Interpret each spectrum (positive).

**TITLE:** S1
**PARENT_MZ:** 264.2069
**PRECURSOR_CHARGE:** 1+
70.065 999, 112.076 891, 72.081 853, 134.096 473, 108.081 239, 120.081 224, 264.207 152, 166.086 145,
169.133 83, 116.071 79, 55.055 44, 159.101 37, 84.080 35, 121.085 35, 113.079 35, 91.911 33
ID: Likely formula C15H25N3O ([M+H]+, ion C15H26N3O+). tR 2.0 min.
Peak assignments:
55.055: C4H7+
70.065: C4H8N+
72.081: C4H10N+
108.081: C7H10N+
112.076: C6H10NO+
120.081: C8H10N+
134.096: C9H12N+
169.133: C9H17N2O+ (loss of C6H9N)
264.207: C15H26N3O+ (precursor)

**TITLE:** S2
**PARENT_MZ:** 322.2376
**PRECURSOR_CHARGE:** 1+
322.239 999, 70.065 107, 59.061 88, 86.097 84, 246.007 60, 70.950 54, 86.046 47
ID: Ion formula probably C19H32NO3+. tR 2.0 min.

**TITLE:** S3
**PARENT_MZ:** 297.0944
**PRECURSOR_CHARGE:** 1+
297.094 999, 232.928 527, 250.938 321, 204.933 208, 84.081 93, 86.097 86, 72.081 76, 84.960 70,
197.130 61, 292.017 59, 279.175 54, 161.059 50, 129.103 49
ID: Likely inorganic or metal-containing ion. tR 2.3 min.

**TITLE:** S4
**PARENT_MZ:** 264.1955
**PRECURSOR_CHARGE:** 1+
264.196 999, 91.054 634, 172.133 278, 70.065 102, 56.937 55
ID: Likely formula C16H25NO2 ([M+H]+, ion C16H26NO2+). tR 2.8 min.
Peak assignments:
70.065: C4H8N+
91.054: C7H7+
172.133: C9H18NO2+ (loss of C7H8)
264.196: C16H26NO2+ (precursor)
Chance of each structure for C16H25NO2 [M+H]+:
2-[1-benzyl-4-(2-hydroxyethyl)piperidin-4-yl]ethanol, OCCC1(CCO)CCN(Cc2ccccc2)CC1, p=24%
none of these, p=76%

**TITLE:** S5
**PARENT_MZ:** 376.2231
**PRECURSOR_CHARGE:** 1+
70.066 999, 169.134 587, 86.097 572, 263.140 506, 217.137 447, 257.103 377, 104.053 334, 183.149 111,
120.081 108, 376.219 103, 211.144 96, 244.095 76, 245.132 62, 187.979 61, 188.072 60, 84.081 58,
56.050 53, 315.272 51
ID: Likely formula C20H29N3O4 ([M+H]+, ion C20H30N3O4+). tR 3.0 min.
Peak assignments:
56.050: C3H6N+
70.066: C4H8N+
84.081: C5H10N+
86.097: C5H12N+
120.081: C8H10N+
169.134: C9H17N2O+
183.149: C10H19N2O+
188.072: C11H10NO2+
211.144: C11H19N2O2+
245.132: C19H17+
263.140: C14H19N2O3+

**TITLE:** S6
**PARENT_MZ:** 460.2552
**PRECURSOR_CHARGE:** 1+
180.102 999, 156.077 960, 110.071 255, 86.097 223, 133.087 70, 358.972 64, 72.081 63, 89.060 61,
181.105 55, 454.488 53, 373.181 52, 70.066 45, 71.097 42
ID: Ion formula probably C23H34N5O5+. This ion alone may not settle the call. tR 3.1 min.
Peak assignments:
70.066: C4H8N+
72.081: C4H10N+
86.097: C5H12N+
110.071: C5H8N3+
156.077: C6H10N3O2+
180.102: C10H14NO2+

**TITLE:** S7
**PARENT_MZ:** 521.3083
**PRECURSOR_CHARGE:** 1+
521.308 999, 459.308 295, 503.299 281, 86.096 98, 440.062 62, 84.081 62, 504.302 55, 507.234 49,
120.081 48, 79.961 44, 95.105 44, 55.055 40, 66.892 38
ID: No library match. Formula candidates: C24H45N2O10+, score 0.32. Precursor loses H2O to 503.299. Fragments with one fitting formula: 120.081 C8H10N+, 86.096 C5H12N+, 84.081 C5H10N+, 55.055 C4H7+. Often a marker: 120.081 (phenylalanine immonium), 86.096 (leucine or isoleucine immonium), 84.081 (lysine or pipecolate immonium); isomers are possible. tR 3.5 min.

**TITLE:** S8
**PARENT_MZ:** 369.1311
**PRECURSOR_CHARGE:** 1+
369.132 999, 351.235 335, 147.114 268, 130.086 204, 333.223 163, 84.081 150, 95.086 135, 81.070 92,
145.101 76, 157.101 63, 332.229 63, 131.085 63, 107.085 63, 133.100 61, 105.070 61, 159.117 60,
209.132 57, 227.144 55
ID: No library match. No formula scored well. Fragments with one fitting formula: 159.117 C12H15+, 157.101 C12H13+, 145.101 C11H13+, 131.085 C10H11+, 107.085 C8H11+, 105.070 C8H9+, 95.086 C7H11+, 84.081 C5H10N+, 81.070 C6H9+. Often a marker: 84.081 (lysine or pipecolate immonium); isomers are possible. tR 3.5 min.

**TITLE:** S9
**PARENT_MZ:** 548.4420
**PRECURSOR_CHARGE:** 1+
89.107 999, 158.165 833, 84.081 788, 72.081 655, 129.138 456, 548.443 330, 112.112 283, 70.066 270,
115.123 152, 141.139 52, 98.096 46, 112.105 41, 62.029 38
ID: Ion formula probably C32H58N3O4+. tR 3.6 min.
Peak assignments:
70.066: C4H8N+
72.081: C4H10N+
84.081: C5H10N+
89.107: C4H13N2+
98.096: C6H12N+
112.112: C7H14N+
115.123: C6H15N2+
129.138: C7H17N2+
141.139: C8H17N2+
158.165: C8H20N3+
548.443: C32H58N3O4+ (precursor)

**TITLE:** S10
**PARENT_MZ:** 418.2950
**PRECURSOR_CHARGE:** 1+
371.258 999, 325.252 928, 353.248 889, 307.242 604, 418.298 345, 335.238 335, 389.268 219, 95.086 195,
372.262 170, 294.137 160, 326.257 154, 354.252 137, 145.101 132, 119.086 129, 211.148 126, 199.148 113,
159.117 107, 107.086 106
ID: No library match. Formula candidates: C25H40NO4+, score 0.77. Under C25H40NO4+: fragments: 389.268 C24H37O4+, 371.258 C24H35O3+, 353.248 C24H33O2+, 335.238 C24H31O+, 325.252 C23H33O+, 307.242 C23H31+, 211.148 C16H19+, 199.148 C15H19+, 159.117 C12H15+, 145.101 C11H13+, 119.086 C9H11+, 107.086 C8H11+, 95.086 C7H11+. tR 3.9 min.

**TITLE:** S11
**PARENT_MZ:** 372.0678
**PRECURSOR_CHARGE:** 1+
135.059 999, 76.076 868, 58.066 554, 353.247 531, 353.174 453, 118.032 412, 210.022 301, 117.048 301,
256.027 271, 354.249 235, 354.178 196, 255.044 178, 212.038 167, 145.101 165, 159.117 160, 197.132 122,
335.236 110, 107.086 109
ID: Likely formula C14H17N3O5S2 ([M+H]+, ion C14H18N3O5S2+). tR 4.0 min.
Peak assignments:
58.066: C3H8N+
76.076: C3H10NO+
107.086: C8H11+
117.048: C4H9N2S+
118.032: C4H8NOS+
135.059: C4H11N2OS+
145.101: C11H13+
159.117: C12H15+
210.022: C9H8NO3S+
212.038: C9H10NO3S+
255.044: C10H11N2O4S+
256.027: C10H10NO5S+
Chance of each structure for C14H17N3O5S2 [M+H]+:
CC(O)CNC(=S)NC(=O)C1=C(O)c2ccccc2S(=O)(=O)N1C (in silico), p=12%
none of these, p=88%

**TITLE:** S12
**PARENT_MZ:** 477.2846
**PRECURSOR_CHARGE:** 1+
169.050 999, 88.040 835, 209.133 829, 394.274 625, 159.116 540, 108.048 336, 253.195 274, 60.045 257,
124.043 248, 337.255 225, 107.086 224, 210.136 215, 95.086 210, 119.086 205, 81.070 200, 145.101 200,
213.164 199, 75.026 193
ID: Ion formula probably C27H41O7+. tR 4.4 min.
Peak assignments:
81.070: C6H9+
95.086: C7H11+
107.086: C8H11+
119.086: C9H11+
145.101: C11H13+
159.116: C12H15+
169.050: C8H9O4+
209.133: C16H17+
213.164: C16H21+
253.195: C19H25+
337.255: C24H33O+
394.274: C23H38O5+•

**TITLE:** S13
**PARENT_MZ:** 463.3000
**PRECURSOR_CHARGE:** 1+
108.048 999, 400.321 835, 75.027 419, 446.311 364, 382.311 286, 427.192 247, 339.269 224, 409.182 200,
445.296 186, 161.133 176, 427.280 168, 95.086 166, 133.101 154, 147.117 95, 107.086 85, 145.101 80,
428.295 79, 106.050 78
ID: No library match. No formula scored well. Precursor loses 2 H2O to 427.280. Fragments with one fitting formula: 161.133 C12H17+, 147.117 C11H15+, 145.101 C11H13+, 133.101 C10H13+, 107.086 C8H11+, 106.050 C3H8NO3+, 95.086 C7H11+. tR 4.4 min.

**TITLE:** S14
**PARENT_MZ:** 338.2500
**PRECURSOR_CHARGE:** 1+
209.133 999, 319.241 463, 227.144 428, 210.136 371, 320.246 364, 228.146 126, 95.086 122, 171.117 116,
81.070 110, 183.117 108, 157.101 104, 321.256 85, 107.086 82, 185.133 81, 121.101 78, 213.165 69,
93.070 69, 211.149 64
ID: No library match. No formula scored well. Fragments with one fitting formula: 121.101 C9H13+, 107.086 C8H11+, 95.086 C7H11+, 93.070 C7H9+, 81.070 C6H9+. tR 4.9 min.

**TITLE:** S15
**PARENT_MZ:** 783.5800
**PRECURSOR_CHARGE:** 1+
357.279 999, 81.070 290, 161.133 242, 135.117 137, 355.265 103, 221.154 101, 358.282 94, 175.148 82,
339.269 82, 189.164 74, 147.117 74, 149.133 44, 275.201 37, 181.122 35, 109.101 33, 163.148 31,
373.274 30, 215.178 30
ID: Ion formula probably C48H79O8+. tR 5.2 min.
Peak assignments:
81.070: C6H9+
135.117: C10H15+
147.117: C11H15+
149.133: C11H17+
161.133: C12H17+
175.148: C13H19+
189.164: C14H21+
221.154: C14H21O2+
339.269: C24H35O+
355.265: C24H35O2+
357.279: C24H37O2+
Chance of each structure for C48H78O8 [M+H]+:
CC(CCC(=O)O)C1CCC2C3C(O)CC4CC(OC(=O)CCC(C)C5CCC6C7C(O)CC8CC(O)CCC8(C)C7CC(O)C56C)CCC4(C)C3CCC12C, p=8%
CC(CCC(=O)OC1CCC2(C)C(C1)CC(O)C1C2CC(O)C2(C)C(C(C)CCC(=O)O)CCC12)C1CCC2C3CCC4CC(O)CCC4(C)C3CC(O)C12C, p=3%
none of these, p=89%

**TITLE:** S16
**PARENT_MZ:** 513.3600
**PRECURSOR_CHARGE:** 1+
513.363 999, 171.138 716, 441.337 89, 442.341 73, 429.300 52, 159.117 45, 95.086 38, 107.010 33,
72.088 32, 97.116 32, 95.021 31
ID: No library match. No formula scored well. Fragments with one fitting formula: 159.117 C12H15+, 95.086 C7H11+. tR 5.2 min.

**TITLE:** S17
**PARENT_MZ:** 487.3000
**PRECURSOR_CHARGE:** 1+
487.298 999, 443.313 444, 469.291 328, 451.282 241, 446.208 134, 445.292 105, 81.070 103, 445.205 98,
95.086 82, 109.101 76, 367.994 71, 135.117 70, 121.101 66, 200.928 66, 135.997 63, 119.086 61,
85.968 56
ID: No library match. Formula candidates: C24H43N2O8+, score 0.58. The first would be C24H42N2O8 as [M+H]+. Under C24H43N2O8+: assigned ions: 469.291 C24H41N2O7+, 451.282 C24H39N2O6+, 445.292 C22H41N2O7+, 443.313 C23H43N2O6+, 135.117 C10H15+, 121.101 C9H13+, 119.086 C9H11+, 109.101 C8H13+, 95.086 C7H11+, 81.070 C6H9+. Precursor loses H2O to 469.291, C2H2O to 445.292. tR 5.3 min.

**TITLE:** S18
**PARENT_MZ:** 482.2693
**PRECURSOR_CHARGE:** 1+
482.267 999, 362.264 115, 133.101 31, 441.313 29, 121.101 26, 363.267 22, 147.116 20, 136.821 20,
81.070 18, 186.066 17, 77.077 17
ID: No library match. No formula scored well. Fragments with one fitting formula: 133.101 C10H13+, 121.101 C9H13+, 81.070 C6H9+. tR 5.3 min.

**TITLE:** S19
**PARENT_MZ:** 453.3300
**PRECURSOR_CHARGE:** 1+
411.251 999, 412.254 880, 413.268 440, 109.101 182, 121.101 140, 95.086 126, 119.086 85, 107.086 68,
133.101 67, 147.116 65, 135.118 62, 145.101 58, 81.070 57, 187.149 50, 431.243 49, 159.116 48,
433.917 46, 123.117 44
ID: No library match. No formula scored well. Fragments with one fitting formula: 147.116 C11H15+, 145.101 C11H13+, 135.118 C10H15+, 133.101 C10H13+, 121.101 C9H13+, 119.086 C9H11+, 109.101 C8H13+, 107.086 C8H11+, 95.086 C7H11+, 81.070 C6H9+. tR 5.4 min.

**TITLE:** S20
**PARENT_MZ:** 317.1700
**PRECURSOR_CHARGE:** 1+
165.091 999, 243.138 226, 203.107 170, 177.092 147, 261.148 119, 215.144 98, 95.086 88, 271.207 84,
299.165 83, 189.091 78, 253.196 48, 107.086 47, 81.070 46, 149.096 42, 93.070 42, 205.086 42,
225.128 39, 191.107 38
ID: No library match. Formula candidates: C14H25N2O6+, score 0.15. Fragments with one fitting formula: 95.086 C7H11+. tR 5.5 min.

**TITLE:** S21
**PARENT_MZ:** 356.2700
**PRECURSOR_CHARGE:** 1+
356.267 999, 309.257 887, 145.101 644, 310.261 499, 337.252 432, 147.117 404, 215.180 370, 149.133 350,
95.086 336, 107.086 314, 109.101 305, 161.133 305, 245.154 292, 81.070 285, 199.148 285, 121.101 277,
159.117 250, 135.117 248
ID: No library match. No formula scored well. Fragments with one fitting formula: 161.133 C12H17+, 159.117 C12H15+, 149.133 C11H17+, 147.117 C11H15+, 145.101 C11H13+, 135.117 C10H15+, 121.101 C9H13+, 109.101 C8H13+, 107.086 C8H11+, 95.086 C7H11+, 81.070 C6H9+. tR 5.5 min.

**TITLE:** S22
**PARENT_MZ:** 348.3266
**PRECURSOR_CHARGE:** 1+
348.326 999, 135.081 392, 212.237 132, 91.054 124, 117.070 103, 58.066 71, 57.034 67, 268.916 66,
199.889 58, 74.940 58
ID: [M]+ of C23H42NO; probably CCCCCCCCCCCC[N+](C)(C)C(C)C(O)c1ccccc1 or a near isomer. tR 5.7 min.
Peak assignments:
57.034: C3H5O+
58.066: C3H8N+
91.054: C7H7+
117.070: C9H9+
135.081: C9H11O+
212.237: C14H30N+
348.326: C23H42NO+ (precursor)
Chance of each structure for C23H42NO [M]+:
CCCCCCCCCCCC[N+](C)(C)C(C)C(O)c1ccccc1, p=70%
none of these, p=30%

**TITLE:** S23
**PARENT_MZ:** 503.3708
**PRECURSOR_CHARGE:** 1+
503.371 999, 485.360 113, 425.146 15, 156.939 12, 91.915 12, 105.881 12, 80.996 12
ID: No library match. Formula candidates: C26H51N2O7+, score 0.45; C29H52NaO5+, score 0.13. Precursor loses H2O to 485.360. tR 6.0 min.

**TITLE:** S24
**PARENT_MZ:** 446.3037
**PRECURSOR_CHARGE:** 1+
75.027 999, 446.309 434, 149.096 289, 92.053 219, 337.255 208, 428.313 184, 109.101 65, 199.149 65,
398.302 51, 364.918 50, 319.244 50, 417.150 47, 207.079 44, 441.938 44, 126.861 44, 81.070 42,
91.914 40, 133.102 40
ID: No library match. Formula candidates: C22H44N3O4S+, score 0.10. Fragments with one fitting formula: 109.101 C8H13+. tR 6.0 min.

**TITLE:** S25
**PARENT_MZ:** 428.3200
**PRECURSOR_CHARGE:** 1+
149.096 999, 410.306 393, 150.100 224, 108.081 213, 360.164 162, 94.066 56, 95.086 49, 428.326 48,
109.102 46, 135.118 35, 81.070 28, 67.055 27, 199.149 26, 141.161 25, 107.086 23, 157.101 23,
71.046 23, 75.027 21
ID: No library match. No formula scored well. Fragments with one fitting formula: 108.081 C7H10N+, 94.066 C6H8N+. tR 6.0 min.

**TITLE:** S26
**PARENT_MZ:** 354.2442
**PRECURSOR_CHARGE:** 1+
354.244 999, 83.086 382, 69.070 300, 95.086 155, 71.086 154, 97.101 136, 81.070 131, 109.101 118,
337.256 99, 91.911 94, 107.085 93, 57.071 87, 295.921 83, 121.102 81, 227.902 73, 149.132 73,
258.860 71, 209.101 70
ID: Ion formula probably C23H32NO2+. A better scan would help confirm this. tR 6.6 min.
Peak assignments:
57.071: C4H9+
69.070: C5H9+
71.086: C5H11+
81.070: C6H9+
83.086: C6H11+
95.086: C7H11+
97.101: C7H13+
107.085: C8H11+
109.101: C8H13+
121.102: C9H13+
149.132: C11H17+
354.244: C23H32NO2+ (precursor)

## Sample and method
Organism or sample type: Rattus norvegicus
Instrument: Q Exactive
Preparation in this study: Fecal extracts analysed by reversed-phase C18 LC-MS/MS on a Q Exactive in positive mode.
Sample: treatment: prebiotic diet; setting: chronic disruption of rhythms; material: feces
Project: ONR Primary - Rat - fecal
Keywords: ONR, Stool, metabolomics, sleep, GNPS
Accession: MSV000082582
